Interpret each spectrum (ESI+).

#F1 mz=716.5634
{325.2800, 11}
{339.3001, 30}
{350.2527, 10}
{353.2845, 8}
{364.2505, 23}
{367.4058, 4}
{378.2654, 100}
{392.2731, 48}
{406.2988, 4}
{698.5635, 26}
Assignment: Best ion formula, uncertain: C40H79NO7P+. Retention 22.8 min.
Peaks: 378.2654 C22H36NO4+ | 364.2505 C21H34NO4+ | 353.2845 C18H42O4P+

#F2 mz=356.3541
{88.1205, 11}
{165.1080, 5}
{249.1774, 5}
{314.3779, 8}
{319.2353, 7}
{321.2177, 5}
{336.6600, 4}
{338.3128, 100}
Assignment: The ion is C22H46NO2+. Some main peaks are unassigned, so the spectrum may be mixed. Retention 22.8 min.

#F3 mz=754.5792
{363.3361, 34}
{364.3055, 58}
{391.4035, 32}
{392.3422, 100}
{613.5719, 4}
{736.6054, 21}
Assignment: The ion is C43H81NO7P+. A better scan would help confirm this. Retention 22.8 min.

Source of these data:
Source: Homo sapiens
MS platform: LTQ Orbitrap Velos
Study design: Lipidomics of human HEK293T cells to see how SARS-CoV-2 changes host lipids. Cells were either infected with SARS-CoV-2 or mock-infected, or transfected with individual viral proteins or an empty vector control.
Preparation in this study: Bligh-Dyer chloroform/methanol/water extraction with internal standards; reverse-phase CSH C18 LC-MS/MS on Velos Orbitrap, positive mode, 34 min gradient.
Time: 48 h
Treatment: viral protein E plasmid
Material: cells
Strain: HEK293T
Title: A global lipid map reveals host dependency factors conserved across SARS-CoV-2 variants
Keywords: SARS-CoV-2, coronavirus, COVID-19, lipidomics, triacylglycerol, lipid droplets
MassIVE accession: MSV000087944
